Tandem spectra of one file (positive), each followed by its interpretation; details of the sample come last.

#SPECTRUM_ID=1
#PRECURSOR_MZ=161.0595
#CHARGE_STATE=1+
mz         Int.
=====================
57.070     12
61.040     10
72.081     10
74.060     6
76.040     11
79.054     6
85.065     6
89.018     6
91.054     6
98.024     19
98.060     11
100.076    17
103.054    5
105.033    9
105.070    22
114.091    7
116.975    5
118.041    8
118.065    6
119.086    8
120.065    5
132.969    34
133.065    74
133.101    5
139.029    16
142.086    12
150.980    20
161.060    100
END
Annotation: Ion formula C10H9O2+; adduct and structure open. Eluted at 3.2 min.

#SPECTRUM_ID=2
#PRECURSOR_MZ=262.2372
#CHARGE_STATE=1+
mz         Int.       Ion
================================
56.050     3          C3H6N+
57.070     8          C4H9+
58.066     3          C3H8N+
61.040     4
67.054     2          C5H7+ loss of C9H25NO3
69.070     4          C5H9+ loss of C9H23NO3
74.060     3          C3H8NO+ loss of C11H24O2
81.070     4          C6H9+ loss of C8H23NO3
85.101     2          C6H13+ loss of C8H19NO3
88.076     3          C4H10NO+ loss of C10H22O2
95.086     7          C7H11+ loss of C7H21NO3
97.065     4          C6H9O+ loss of C8H23NO2
105.070    4          C8H9+ loss of C6H23NO3
107.086    3          C8H11+ loss of C6H21NO3
109.101    2          C8H13+ loss of C6H19NO3
120.081    7
121.101    4          C9H13+ loss of C5H19NO3
122.081    7          C4H12NO3+ loss of C10H20
135.117    2          C10H15+ loss of C4H17NO3
145.101    2
147.116    2
149.132    17         C11H17+ loss of C3H15NO3
167.143    13         C11H19O+ loss of C3H13NO2
185.152    2
214.217    41         C13H28NO+ loss of CH4O2
215.219    2
245.156    20
262.237    100        C14H32NO3+ (precursor)
END
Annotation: Ion formula C14H32NO3+; adduct and structure open. Likely class: Organonitrogen compounds. This scan alone may not settle the call. (p = 0.92). Eluted at 4.4 min.
Chance of each structure for C14H32NO3 [M]+: CCCCCCCCCC[N+](O)(CCO)CCO (in silico) 12% | something else 88%

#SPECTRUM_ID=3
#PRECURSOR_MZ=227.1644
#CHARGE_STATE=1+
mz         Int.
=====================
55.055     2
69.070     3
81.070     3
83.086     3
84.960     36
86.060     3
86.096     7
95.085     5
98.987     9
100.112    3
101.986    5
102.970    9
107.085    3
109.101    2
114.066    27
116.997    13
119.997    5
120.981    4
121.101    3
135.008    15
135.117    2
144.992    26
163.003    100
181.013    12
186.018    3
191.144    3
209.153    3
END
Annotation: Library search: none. No confident formula. Eluted at 4.7 min.

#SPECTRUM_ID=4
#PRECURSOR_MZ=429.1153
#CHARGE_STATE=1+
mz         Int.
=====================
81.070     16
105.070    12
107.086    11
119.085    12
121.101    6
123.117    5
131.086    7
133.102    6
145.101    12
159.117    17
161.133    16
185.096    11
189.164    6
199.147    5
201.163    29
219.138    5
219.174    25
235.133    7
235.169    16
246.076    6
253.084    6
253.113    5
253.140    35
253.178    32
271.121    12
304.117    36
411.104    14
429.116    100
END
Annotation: Tentative composition C20H22NaO9+. Eluted at 4.0 min.

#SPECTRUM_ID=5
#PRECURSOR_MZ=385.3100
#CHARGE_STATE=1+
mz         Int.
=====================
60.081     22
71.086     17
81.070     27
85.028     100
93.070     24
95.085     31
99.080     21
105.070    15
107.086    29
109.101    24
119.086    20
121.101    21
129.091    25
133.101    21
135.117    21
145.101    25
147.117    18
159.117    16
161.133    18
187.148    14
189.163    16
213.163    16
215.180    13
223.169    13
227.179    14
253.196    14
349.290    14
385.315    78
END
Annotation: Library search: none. No confident formula. Mass differences fit 2 H2O to 349.290. Low-mass fragments fit 161.133 C12H17+, 159.117 C12H15+, 147.117 C11H15+, 145.101 C11H13+, 135.117 C10H15+, 133.101 C10H13+, 129.091 C7H13O2+, 121.101 C9H13+, 119.086 C9H11+, 109.101 C8H13+, 107.086 C8H11+, 105.070 C8H9+, 99.080 C6H11O+, 95.085 C7H11+, 93.070 C7H9+, 85.028 C4H5O2+, 81.070 C6H9+, 71.086 C5H11+, 60.081 C3H10N+. Commonly read as 85.028 (the acylcarnitine marker), though other structures fit. Eluted at 4.5 min.

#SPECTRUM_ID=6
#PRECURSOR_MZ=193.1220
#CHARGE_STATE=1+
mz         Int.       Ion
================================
58.066     32
61.040     6
69.034     4          C4H5O+ loss of C8H12O
79.054     11         C6H7+ loss of C6H10O2
81.070     11         C6H9+ loss of C6H8O2
91.054     37         C7H7+ loss of C5H10O2
93.070     18         C7H9+ loss of C5H8O2
95.049     5          C6H7O+ loss of C6H10O
105.070    52         C8H9+ loss of C4H8O2
107.085    6          C8H11+ loss of C4H6O2
109.064    4          C7H9O+ loss of C5H8O
116.997    4
119.085    17         C9H11+ loss of C3H6O2
123.044    5          C7H7O2+ loss of C5H10
133.065    11         C9H9O+ loss of C3H8O
133.101    34         C10H13+ loss of C2H4O2
135.008    4
135.044    80         C8H7O2+ loss of C4H10
135.080    4
146.060    12
147.081    4          C10H11O+ loss of C2H6O
147.117    100        C11H15+ loss of CH2O2
152.933    11
153.066    24
165.128    4          C11H17O+ loss of CO
170.943    21
175.112    19         C12H15O+ loss of H2O
193.122    25         C12H17O2+ (precursor)
END
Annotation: C12H17O2+; most likely C12H16O2 as [M+H]+. No structure assigned. (p = 0.79). Eluted at 4.3 min.
Chance of each structure for C12H16O2 [M+H]+: Senkyunolide A, CCCCC1OC(=O)C2=C1CCC=C2 11% | something else 89%

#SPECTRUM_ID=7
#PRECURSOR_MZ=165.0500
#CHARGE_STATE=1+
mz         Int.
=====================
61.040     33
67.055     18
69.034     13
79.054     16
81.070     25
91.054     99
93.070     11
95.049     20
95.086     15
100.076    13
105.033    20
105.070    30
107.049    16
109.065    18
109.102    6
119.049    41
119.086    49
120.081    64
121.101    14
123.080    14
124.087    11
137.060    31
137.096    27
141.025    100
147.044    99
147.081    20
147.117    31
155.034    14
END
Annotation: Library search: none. No confident formula. Low-mass fragments fit 105.070 C8H9+, 91.054 C7H7+, 79.054 C6H7+. Commonly read as 91.054 (benzyl or tropylium), though other structures fit. Eluted at 3.2 min.

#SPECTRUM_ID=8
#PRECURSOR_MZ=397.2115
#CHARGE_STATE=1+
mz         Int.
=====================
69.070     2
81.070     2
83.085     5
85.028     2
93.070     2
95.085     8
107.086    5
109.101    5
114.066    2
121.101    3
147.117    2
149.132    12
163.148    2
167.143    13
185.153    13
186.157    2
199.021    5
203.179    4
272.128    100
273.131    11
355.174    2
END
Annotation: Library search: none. Formula candidates: C23H29N2O4+, score 0.58. The first would be C23H28N2O4 as [M+H]+. If C23H29N2O4+: assigned ions: 272.128 C16H18NO3+, 203.179 C15H23+, 185.153 C11H21O2+, 167.143 C11H19O+, 149.132 C11H17+, 109.101 C8H13+, 107.086 C8H11+, 95.085 C7H11+, 83.085 C6H11+. Eluted at 4.2 min.

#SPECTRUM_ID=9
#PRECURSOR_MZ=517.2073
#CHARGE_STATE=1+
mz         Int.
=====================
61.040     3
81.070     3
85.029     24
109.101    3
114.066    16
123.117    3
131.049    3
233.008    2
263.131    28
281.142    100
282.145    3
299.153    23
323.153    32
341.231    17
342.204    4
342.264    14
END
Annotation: Tentative composition C27H33O10+. This ion alone may not settle the call. Some main peaks are unassigned, so the spectrum may be mixed. Eluted at 4.5 min.

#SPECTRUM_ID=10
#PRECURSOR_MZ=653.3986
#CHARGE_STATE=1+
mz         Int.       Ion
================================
81.070     2
84.044     11         C4H6NO+
98.060     6          C5H8NO+
123.116    4
126.055    46         C6H8NO2+
138.055    91         C7H8NO2+
144.066    16         C6H10NO3+
168.066    36         C8H10NO3+
186.076    36         C8H12NO4+
204.087    100        C8H14NO5+
205.091    4
222.097    4
246.152    2
END
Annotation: Tentatively CC(=O)NC1C(OC2CCC3(C)C(C2)CC(O)C2C3CCC3(C)C(C(C)CCC(=O)NCC(=O)O)CCC23)OC(CO)C(O)C1O or a related isomer (C34H56N2O10, [M+H]+). Likely class: Steroids and steroid derivatives. (p = 0.51). Eluted at 4.0 min.
Chance of each structure for C34H56N2O10 [M+H]+: CC(=O)NC1C(OC2CC3CC(O)CCC3(C)C3CCC4(C)C(C(C)CCC(=O)NCC(=O)O)CCC4C23)OC(CO)C(O)C1O 30% | CC(=O)NC1C(OC2CCC3(C)C(C2)CC(O)C2C3CCC3(C)C(C(C)CCC(=O)NCC(=O)O)CCC23)OC(CO)C(O)C1O 20% | something else 50%

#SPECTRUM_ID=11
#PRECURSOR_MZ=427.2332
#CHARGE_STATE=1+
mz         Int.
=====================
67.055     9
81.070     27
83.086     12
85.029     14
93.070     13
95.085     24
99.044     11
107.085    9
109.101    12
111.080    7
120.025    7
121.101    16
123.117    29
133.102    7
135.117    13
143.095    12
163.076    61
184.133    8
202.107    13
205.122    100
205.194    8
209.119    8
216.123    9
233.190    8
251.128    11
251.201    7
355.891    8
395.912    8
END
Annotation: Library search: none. Formula candidates: C23H31N4O4+, score 0.41. Low-mass fragments fit 135.117 C10H15+, 133.102 C10H13+, 123.117 C9H15+, 121.101 C9H13+, 111.080 C7H11O+, 109.101 C8H13+, 107.085 C8H11+, 99.044 C5H7O2+, 95.085 C7H11+, 93.070 C7H9+, 85.029 C4H5O2+, 83.086 C6H11+, 81.070 C6H9+, 67.055 C5H7+. Eluted at 4.4 min.

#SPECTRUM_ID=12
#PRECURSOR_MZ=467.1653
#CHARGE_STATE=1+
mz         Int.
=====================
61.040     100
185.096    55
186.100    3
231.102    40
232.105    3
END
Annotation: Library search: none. Formula candidates: C21H27N2O10+, score 0.66. The first would be C21H26N2O10 as [M+H]+. If C21H27N2O10+: assigned ions: 231.102 C14H15O3+, 185.096 C13H13O+. Eluted at 4.0 min.

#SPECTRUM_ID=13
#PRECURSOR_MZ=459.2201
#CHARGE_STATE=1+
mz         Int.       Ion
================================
61.040     6
81.070     8          C6H9+
85.029     6          C4H5O2+
93.070     8          C7H9+
95.086     24         C7H11+
107.085    10         C8H11+
121.102    7          C9H13+
123.117    6          C9H15+
131.085    11         C10H11+
133.101    7          C10H13+
145.101    8          C11H13+
151.074    8          C9H11O2+
163.149    8          C12H19+
165.092    6          C10H13O2+
175.110    6
205.159    6          C14H21O+
223.112    26         C16H15O+
223.170    26         C14H23O2+
229.158    7          C16H21O+
241.122    10         C16H17O2+
247.132    10         C15H19O3+
247.170    11         C16H23O2+
265.159    33
282.177    6
283.166    65
283.188    100        C14H28NaO4+ loss of C6H8O6
295.027    6
297.095    6          C12H18NaO7+ loss of C8H18O3
END
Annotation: Tentative composition C20H36NaO10+. This spectrum alone may not be enough to confirm it. (p = 0.59). Eluted at 4.1 min.

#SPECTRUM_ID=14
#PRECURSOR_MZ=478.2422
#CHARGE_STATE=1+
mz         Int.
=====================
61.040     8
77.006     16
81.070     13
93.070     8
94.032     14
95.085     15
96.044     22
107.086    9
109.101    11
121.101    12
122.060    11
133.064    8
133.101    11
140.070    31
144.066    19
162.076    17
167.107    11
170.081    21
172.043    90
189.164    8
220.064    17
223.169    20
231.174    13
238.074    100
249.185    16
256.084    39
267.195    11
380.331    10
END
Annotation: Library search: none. No confident formula. Low-mass fragments fit 170.081 C8H12NO3+, 144.066 C6H10NO3+, 133.101 C10H13+, 122.060 C7H8NO+, 121.101 C9H13+, 109.101 C8H13+, 107.086 C8H11+, 96.044 C5H6NO+, 95.085 C7H11+, 93.070 C7H9+, 81.070 C6H9+. Eluted at 4.2 min.

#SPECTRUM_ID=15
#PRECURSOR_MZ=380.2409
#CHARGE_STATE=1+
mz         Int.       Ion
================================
69.070     4          C5H9+
81.070     20         C6H9+
86.096     3
93.070     5          C7H9+
95.086     10         C7H11+
99.044     3
100.112    5          C6H14N+
107.085    4
109.102    3
111.116    3
112.075    11         C6H10NO+
121.101    4          C9H13+
122.027    3
123.117    5          C9H15+
135.080    5          C9H11O+
137.132    3
155.143    3
163.147    3
169.065    11         C12H9O+
187.148    4
202.107    3
205.159    10         C14H21O+ loss of C5H14NNaO4
215.069    20
223.169    10         C14H23O2+ loss of C5H12NNaO3
300.160    5
321.167    100        C16H26NaO5+ loss of C3H9N
322.170    5
380.244    3          C19H35NNaO5+ (precursor)
END
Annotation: Tentative composition C19H35NNaO5+. (p = 0.50). Eluted at 4.4 min.

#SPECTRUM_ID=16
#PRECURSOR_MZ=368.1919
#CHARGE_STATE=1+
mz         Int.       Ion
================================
59.050     23         C3H7O+
69.070     18         C5H9+
81.070     14         C6H9+
85.029     6          C4H5O2+
93.070     4          C7H9+
95.085     9          C7H11+
97.065     6          C6H9O+
97.101     15         C7H13+
103.075    5          C5H11O2+
105.070    3
111.117    14         C8H15+
114.066    3
117.091    3
121.101    17         C9H13+
131.070    31         C6H11O3+
139.112    99         C9H15O+
140.115    3
141.018    3
145.101    4          C11H13+
146.060    3
157.122    100        C9H17O2+
158.126    5
175.133    13         C9H19O3+ loss of C7H7N5O2
191.107    3
323.206    3
END
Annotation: Tentative composition C16H26N5O5+. This spectrum alone may not be enough to confirm it. (p = 0.58). Eluted at 3.4 min.
Chance of each structure for C16H25N5O5 [M+H]+: CC(NC(=O)C1CCCN1C=O)C(=O)NCC(=O)N1CCCC1C(N)=O (in silico) 11% | something else 89%

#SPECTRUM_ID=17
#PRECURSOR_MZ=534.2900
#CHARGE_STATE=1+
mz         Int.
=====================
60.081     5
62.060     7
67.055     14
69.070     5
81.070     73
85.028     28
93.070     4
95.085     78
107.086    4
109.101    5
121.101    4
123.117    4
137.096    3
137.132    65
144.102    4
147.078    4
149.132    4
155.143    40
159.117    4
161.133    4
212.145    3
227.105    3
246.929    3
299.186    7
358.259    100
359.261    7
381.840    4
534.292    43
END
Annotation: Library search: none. Formula candidates: C25H44NO11+, score 0.84. If C25H44NO11+: peaks explained: 358.259 C19H36NO5+, 299.186 C16H27O5+, 159.117 C12H15+, 155.143 C10H19O+, 149.132 C11H17+, 137.132 C10H17+, 109.101 C8H13+, 107.086 C8H11+, 95.085 C7H11+, 93.070 C7H9+, 85.028 C4H5O2+, 81.070 C6H9+, 69.070 C5H9+, 67.055 C5H7+. Mass differences fit C6H8O6 to 358.259. Eluted at 3.9 min.

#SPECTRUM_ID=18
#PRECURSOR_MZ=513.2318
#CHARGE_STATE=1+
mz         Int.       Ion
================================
81.070     3
85.028     15         C4H5O2+
93.070     3
95.086     2
97.101     2
107.086    3
119.085    3
125.096    6          C8H13O+
133.102    2
149.096    14         C10H13O+
155.143    3
165.091    100        C10H13O2+
175.113    2
177.091    8          C11H13O2+
179.107    3
189.091    8          C12H13O2+
203.107    28         C13H15O2+
205.122    7          C13H17O2+
273.148    6          C17H21O3+
273.182    3
283.169    23         C19H23O2+
291.159    2
301.179    49         C19H25O3+
302.183    4
303.158    2
319.190    33         C19H27O4+ loss of C6H10O7
320.195    2
337.232    2
END
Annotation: C25H37O11+; most likely C25H36O11 as [M+H]+. No structure assigned. (p = 0.80). Eluted at 4.3 min.

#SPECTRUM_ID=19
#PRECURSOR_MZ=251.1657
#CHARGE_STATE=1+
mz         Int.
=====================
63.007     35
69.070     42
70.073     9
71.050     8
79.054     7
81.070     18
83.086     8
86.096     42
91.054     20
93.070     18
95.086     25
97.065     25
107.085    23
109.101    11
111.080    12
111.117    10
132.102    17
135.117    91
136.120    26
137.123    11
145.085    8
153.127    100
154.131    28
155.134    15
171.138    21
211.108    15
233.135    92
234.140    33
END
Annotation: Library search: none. No confident formula. Low-mass fragments fit 171.138 C10H19O2+, 153.127 C10H17O+, 135.117 C10H15+, 111.117 C8H15+, 111.080 C7H11O+, 109.101 C8H13+, 107.085 C8H11+, 97.065 C6H9O+, 95.086 C7H11+, 93.070 C7H9+, 91.054 C7H7+, 83.086 C6H11+, 81.070 C6H9+, 79.054 C6H7+, 71.050 C4H7O+, 69.070 C5H9+. Commonly read as 91.054 (benzyl or tropylium), though other structures fit. Eluted at 4.1 min.

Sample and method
Organism: Homo sapiens
Instrument: Q Exactive
Preparation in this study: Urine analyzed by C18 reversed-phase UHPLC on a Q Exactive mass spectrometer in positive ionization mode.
This injection: material: urine; clinical group: type 1 diabetes; method: C18 RP-UHPLC positive mode, Q Exactive
Dataset: SEED Grants - - Urine
